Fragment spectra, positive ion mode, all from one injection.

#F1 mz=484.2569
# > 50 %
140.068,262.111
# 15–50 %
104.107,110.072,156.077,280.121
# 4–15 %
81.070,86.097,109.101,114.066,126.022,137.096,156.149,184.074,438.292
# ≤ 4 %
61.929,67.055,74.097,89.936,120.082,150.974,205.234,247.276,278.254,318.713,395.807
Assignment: Low-mass fragments fit 156.149 C8H18N3+, 114.066 C4H8N3O+, 109.101 C8H13+, 104.107 C5H14NO+, 86.097 C5H12N+. Possible markers: 104.107 (choline). Elutes at 209 s.

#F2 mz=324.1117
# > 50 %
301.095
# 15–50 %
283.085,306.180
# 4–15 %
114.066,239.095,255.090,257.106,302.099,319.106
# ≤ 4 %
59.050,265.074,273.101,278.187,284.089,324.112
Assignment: Reads as metal adduct ion. (p = 0.50). Elutes at 208 s.

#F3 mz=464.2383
# > 50 %
104.107 [C5H14NO+],405.165 [C16H31NaO8P+ loss of C3H9N]
# 15–50 %
86.097 [C5H12N+],464.237 [precursor]
# 4–15 %
146.982 [C2H5NaO4P+],184.074,406.168
# ≤ 4 %
104.071,105.110,361.140
Assignment: Tentatively the lipid LPC 11:0;O (C19H40NO8P, [M+Na]+). (p = 0.55). Elutes at 210 s.

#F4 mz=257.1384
# > 50 %
95.086 [C7H11+ loss of C6H10O5],137.096 [C9H13O+ loss of C4H8O4],140.068,229.075,235.092
# 15–50 %
81.070 [C6H9+ loss of C7H12O5],89.059 [C4H9O2+ loss of C9H12O3],91.054 [C7H7+ loss of C6H14O5],93.070 [C7H9+ loss of C6H12O5],109.101 [C8H13+ loss of C5H8O5],119.085 [C9H11+ loss of C4H10O5],247.085
# 4–15 %
55.055 [C4H7+],57.034 [C3H5O+],67.055 [C5H7+ loss of C8H14O5],69.070 [C5H9+ loss of C8H12O5],85.029 [C4H5O2+ loss of C9H16O3],99.044 [C5H7O2+ loss of C8H14O3],103.861,109.065 [C7H9O+ loss of C6H12O4],121.029 [C7H5O2+ loss of C6H16O3],133.086 [C6H13O3+ loss of C7H8O2],184.103,193.123 [C12H17O2+ loss of CH2O2 + H2O],223.092
Assignment: Tentative composition C13H21O5+. Another ion of the same compound would help confirm this. (p = 0.50). Elutes at 204 s.

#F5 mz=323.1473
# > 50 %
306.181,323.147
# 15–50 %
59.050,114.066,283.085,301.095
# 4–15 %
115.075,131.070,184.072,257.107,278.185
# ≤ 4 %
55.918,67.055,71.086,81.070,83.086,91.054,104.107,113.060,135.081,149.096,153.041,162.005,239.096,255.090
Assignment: Low-mass fragments fit 114.066 C4H8N3O+, 59.050 C3H7O+. Elutes at 207 s.

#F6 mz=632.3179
# > 50 %
104.107 [C5H14NO+],184.073
# 15–50 %
86.096 [C5H12N+]
# 4–15 %
449.250,573.241 [C25H43NaO11P+ loss of C3H9N]
# ≤ 4 %
70.065,72.081,105.110,125.000,520.220,632.325 [precursor]
Assignment: Likely formula C28H52NO11P ([M+Na]+, ion C28H52NNaO11P+). Another ion of the same compound would help confirm this. (p = 0.86). Elutes at 211 s.

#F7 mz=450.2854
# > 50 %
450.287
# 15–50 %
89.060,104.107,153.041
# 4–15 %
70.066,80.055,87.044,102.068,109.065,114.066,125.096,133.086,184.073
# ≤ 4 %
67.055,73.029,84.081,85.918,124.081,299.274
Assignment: Low-mass fragments fit 133.086 C6H13O3+, 125.096 C8H13O+, 109.065 C7H9O+, 104.107 C5H14NO+, 89.060 C4H9O2+, 87.044 C4H7O2+, 84.081 C5H10N+, 73.029 C3H5O2+, 70.066 C4H8N+, 67.055 C5H7+. Possible markers: 133.086 (polyethylene glycol unit), 104.107 (choline), 89.060 (polyethylene glycol unit). Elutes at 207 s.

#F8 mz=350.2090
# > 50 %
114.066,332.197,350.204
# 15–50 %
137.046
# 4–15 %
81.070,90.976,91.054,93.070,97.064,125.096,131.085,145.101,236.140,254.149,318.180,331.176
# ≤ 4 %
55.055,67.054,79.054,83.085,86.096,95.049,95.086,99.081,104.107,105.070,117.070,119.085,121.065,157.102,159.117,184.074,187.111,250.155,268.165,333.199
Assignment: Low-mass fragments fit 145.101 C11H13+, 131.085 C10H11+, 114.066 C4H8N3O+, 95.086 C7H11+, 93.070 C7H9+, 91.054 C7H7+, 81.070 C6H9+. Elutes at 207 s.

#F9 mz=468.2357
# > 50 %
104.107 [C5H14NO+],184.073 [C5H15NO4P+]
# 15–50 %
86.097 [C5H12N+]
# 4–15 %
60.081 [C3H10N+],125.000 [C2H6O4P+],450.224 [C20H37NO8P+ loss of H2O],468.235 [precursor]
# ≤ 4 %
105.110
Assignment: Tentatively the lipid LPC 12:2;O2 (C20H38NO9P, [M+H]+). (p = 0.76). Elutes at 211 s.

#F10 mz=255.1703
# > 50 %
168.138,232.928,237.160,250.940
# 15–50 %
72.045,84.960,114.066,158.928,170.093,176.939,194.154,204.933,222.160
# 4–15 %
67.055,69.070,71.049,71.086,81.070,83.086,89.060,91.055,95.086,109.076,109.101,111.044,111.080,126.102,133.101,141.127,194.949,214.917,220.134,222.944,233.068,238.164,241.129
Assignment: Tentative composition C13H23N2O3+. Elutes at 206 s.

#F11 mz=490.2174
# > 50 %
104.107 [C5H14NO+]
# 15–50 %
86.097 [C5H12N+],89.060 [C4H9O2+],133.086 [C6H13O3+],431.144 [C17H29NaO9P+ loss of C3H9N]
# 4–15 %
73.029 [C3H5O2+],80.055,87.044 [C4H7O2+],146.982 [C2H5NaO4P+],177.112 [C8H17O4+],307.151 [C15H24NaO5+ loss of C5H14NO4P],490.218 [precursor]
# ≤ 4 %
102.068,105.110,124.080,147.117,155.099,199.125,432.147
Assignment: Tentatively the lipid LPC 12:2;O2 (C20H38NO9P, [M+Na]+). (p = 0.58). Elutes at 210 s.

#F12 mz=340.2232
# > 50 %
308.196 [C16H26N3O3+ loss of CH4O]
# 15–50 %
290.186 [C16H24N3O2+ loss of CH6O2],340.223 [precursor]
# 4–15 %
71.049 [C4H7O+],114.066 [C4H8N3O+],309.199
# ≤ 4 %
81.070,135.117,149.133,159.117,299.057
Assignment: Tentative composition C17H30N3O4+. (p = 0.50). Elutes at 209 s.

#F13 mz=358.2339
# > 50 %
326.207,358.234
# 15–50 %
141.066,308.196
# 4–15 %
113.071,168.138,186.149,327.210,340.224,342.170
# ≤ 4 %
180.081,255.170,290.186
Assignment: Precursor loses CH4O to 326.207. Candidate ion formulas, none certain: C17H32N3O5+ 0.86. If right, neutral C17H31N3O5, [M+H]+. Under C17H32N3O5+: peaks explained: 340.224 C17H30N3O4+, 326.207 C16H28N3O4+, 308.196 C16H26N3O3+, 186.149 C10H20NO2+, 168.138 C10H18NO+, 141.066 C6H9N2O2+, 113.071 C5H9N2O+. Elutes at 208 s.

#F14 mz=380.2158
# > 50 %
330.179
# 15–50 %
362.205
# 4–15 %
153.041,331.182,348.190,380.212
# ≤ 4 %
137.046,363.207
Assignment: Precursor loses H2O to 362.205, CH4O to 348.190. Candidate ion formulas, none certain: C17H31N3NaO5+ 0.15. Elutes at 207 s.

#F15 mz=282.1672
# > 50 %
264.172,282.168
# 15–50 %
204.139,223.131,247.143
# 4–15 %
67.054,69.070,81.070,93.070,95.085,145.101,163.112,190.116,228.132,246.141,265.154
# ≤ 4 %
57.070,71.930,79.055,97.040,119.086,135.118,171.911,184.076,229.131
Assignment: Ion formula C13H25NNaO4+; adduct and structure open. Another ion of the same compound would help confirm this. Elutes at 206 s.
